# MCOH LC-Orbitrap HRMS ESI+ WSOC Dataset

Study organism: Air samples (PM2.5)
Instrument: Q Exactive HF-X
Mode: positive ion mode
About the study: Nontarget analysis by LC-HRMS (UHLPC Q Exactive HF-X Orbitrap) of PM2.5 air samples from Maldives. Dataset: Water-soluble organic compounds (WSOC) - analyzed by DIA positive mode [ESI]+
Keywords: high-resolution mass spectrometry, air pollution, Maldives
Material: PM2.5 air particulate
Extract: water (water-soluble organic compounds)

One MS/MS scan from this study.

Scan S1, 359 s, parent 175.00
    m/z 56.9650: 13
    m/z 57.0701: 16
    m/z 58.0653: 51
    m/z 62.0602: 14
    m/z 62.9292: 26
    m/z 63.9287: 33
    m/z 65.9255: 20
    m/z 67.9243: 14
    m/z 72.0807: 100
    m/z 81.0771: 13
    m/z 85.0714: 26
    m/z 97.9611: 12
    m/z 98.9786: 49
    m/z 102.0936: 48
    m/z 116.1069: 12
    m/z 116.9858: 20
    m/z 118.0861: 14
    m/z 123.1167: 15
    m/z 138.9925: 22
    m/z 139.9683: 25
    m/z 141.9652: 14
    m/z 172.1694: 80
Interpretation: Likely inorganic or metal-containing ion. This scan alone may not settle the call.
